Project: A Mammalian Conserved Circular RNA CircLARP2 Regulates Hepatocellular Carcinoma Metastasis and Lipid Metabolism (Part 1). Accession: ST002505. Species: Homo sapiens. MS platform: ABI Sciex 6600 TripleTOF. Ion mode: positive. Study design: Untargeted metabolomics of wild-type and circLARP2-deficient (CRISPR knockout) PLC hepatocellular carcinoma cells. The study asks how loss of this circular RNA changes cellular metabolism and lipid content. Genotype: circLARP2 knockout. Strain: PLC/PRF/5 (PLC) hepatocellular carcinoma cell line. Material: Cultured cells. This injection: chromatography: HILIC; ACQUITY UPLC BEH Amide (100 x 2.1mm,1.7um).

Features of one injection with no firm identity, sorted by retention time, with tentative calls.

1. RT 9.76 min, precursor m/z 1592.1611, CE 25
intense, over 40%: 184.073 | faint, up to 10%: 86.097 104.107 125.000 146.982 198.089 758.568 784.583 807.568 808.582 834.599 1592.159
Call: Best ion formula, uncertain: C90H165N2O16P2+.
Peaks: 86.097 = C5H12N+; 184.073 = C5H15NO4P+; 1592.159 = C90H165N2O16P2+ (precursor)

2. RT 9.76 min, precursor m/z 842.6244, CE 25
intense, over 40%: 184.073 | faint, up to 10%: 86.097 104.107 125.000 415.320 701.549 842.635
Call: Best ion formula, uncertain: C47H89NO9P+.
Peaks: 184.073 = C5H15NO4P+; 842.635 = C47H89NO9P+ (precursor)

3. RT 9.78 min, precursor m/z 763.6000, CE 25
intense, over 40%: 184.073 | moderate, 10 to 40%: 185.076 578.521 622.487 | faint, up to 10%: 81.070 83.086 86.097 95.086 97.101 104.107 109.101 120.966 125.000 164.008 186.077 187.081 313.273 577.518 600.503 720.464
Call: Likely the lipid PC 34:0 (C42H84NO8P, [M+H]+). The selected precursor is its M+1 isotope peak. The spectrum may be mixed.

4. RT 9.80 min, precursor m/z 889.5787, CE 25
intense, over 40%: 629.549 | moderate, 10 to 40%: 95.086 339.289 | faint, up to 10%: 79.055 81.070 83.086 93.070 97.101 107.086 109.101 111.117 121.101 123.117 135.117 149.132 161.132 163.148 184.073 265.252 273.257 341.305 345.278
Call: Tentatively the lipid PI 38:3 (C47H85O13P, [M+H]+).
Peaks: 81.070 = C6H9+; 83.086 = C6H11+; 95.086 = C7H11+; 97.101 = C7H13+; 109.101 = C8H13+; 121.101 = C9H13+; 339.289 = C21H39O3+; 629.549 = C41H73O4+

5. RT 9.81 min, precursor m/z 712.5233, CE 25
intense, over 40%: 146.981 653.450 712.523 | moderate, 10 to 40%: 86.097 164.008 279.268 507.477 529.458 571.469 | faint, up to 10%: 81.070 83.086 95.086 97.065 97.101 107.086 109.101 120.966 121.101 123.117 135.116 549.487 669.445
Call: Likely the lipid PC O-30:1 (C38H76NO7P, [M+Na]+).
Peaks: 81.070 = C6H9+; 86.097 = C5H12N+; 95.086 = C7H11+; 121.101 = C9H13+; 146.981 = C2H5NaO4P+; 164.008 = C2H8NNaO4P+; 279.268 = C19H35O+; 529.458 = C33H62NaO3+; 653.450 = C35H67NaO7P+ (C3H9N lost); 712.523 = C38H76NNaO7P+ (precursor)

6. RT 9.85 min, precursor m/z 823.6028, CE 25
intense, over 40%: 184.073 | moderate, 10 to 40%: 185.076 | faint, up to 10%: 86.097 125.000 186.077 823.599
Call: Best ion formula, uncertain: C47H85NO8P+.

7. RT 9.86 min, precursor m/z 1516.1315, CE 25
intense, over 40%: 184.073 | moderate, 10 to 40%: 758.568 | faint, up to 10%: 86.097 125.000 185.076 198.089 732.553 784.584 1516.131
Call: Tentatively the lipid PC 34:2 (C42H80NO8P, [2M+H]+). This ion alone may not settle the call.
Peaks: 184.073 = C5H15NO4P+; 1516.131 = C84H161N2O16P2+ (precursor)

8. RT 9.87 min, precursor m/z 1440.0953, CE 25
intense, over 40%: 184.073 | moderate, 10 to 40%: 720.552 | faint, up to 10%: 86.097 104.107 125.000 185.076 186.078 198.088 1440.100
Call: Likely the lipid PC 31:0 (C39H78NO8P, [2M+H]+). This ion alone may not settle the call.
Peaks: 184.073 = C5H15NO4P+; 1440.100 = C78H157N2O16P2+ (precursor)

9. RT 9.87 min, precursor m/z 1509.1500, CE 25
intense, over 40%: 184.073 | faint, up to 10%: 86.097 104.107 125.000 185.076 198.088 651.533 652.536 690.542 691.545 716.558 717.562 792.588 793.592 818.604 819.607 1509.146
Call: Likely the lipid PC 33:1 (C41H80NO8P, [2M+NH4]+). This ion alone may not settle the call.
Peaks: 184.073 = C5H15NO4P+; 1509.146 = C82H164N3O16P2+ (precursor)

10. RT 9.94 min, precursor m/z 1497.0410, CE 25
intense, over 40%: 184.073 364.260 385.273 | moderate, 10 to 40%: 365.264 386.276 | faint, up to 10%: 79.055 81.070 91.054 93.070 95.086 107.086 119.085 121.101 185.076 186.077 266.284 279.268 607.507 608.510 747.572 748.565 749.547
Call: By mass alone: 93.070 C7H9+, 81.070 C6H9+. Formula: undetermined. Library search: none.

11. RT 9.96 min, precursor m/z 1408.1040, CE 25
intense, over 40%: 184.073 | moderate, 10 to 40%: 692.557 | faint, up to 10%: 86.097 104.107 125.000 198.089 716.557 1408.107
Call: Likely the lipid PC O-31:1 (C39H78NO7P, [2M+H]+). This ion alone may not settle the call.
Peaks: 184.073 = C5H15NO4P+; 1408.107 = C78H157N2O14P2+ (precursor)

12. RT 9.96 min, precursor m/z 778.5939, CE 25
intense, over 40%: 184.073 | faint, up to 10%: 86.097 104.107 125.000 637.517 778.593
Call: Likely the lipid PC 34:0;O (C42H85NO9P, [M]+).
Peaks: 184.073 = C5H15NO4P+; 637.517 = C35H74O7P+; 778.593 = C42H85NO9P+ (precursor)

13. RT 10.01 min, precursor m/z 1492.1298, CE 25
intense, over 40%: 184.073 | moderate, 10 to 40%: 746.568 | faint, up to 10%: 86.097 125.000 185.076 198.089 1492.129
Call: Likely the lipid PC 33:1 (C41H80NO8P, [2M+H]+). This ion alone may not settle the call.
Peaks: 184.073 = C5H15NO4P+; 1492.129 = C82H161N2O16P2+ (precursor)

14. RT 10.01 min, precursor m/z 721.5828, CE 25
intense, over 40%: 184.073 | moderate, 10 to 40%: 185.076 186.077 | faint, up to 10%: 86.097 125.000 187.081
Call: C39H82N2O7P+; most likely C39H81N2O7P as [M+H]+. No structure assigned.
Peaks: 184.073 = C5H15NO4P+

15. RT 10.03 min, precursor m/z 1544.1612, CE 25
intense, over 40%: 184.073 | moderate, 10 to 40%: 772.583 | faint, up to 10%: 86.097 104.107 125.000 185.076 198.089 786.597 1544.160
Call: Best ion formula, uncertain: C86H165N2O16P2+.
Peaks: 184.073 = C5H15NO4P+; 1544.160 = C86H165N2O16P2+ (precursor)

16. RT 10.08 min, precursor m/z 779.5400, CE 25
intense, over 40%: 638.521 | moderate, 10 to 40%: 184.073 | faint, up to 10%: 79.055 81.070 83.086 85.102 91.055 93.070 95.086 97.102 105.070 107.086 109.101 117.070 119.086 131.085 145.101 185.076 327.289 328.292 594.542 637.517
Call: Ion formula C44H77NO8P+; adduct and structure open. The selected precursor is its M+1 isotope peak.

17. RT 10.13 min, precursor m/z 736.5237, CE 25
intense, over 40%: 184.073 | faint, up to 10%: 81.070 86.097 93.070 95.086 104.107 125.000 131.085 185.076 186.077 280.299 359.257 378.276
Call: C42H75NO7P+; most likely C42H74NO7P as [M+H]+. No structure assigned. The spectrum may be mixed.
Peaks: 184.073 = C5H15NO4P+; 359.257 = C23H35O3+; 378.276 = C19H41NO4P+

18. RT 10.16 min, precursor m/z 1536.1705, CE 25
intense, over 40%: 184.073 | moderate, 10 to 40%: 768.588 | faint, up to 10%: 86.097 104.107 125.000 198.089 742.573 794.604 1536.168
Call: Likely the lipid PC O-36:4 (C44H82NO7P, [2M+H]+). This ion alone may not settle the call.
Peaks: 86.097 = C5H12N+; 184.073 = C5H15NO4P+; 1536.168 = C88H165N2O14P2+ (precursor)

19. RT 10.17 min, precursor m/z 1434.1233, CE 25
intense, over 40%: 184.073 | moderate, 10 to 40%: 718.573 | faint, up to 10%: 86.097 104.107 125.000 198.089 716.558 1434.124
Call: Likely the lipid PC O-31:0 (C39H80NO7P, [2M+Na]+). This ion alone may not settle the call.

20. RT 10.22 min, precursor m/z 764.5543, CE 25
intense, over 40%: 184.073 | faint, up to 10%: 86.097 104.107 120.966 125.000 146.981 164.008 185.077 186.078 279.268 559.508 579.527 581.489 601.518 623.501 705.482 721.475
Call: Best ion formula, uncertain: C42H80NNaO7P+. The spectrum may be mixed.
Peaks: 86.097 = C5H12N+; 146.981 = C2H5NaO4P+; 705.482 = C39H71NaO7P+ (C3H9N lost)

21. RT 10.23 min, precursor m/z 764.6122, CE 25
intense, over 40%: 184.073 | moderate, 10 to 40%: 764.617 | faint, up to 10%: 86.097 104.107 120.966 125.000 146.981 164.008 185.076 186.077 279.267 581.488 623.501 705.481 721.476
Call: Best ion formula, uncertain: C42H87NO8P+.
Peaks: 86.097 = C5H12N+; 184.073 = C5H15NO4P+; 764.617 = C42H87NO8P+ (precursor)

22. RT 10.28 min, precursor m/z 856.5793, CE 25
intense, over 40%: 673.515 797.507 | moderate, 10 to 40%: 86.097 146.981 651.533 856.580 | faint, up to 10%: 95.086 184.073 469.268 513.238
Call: Tentatively the lipid PC 40:6 (C48H84NO8P, [M+Na]+).
Peaks: 86.097 = C5H12N+; 146.981 = C2H5NaO4P+; 856.580 = C48H84NNaO8P+ (precursor)
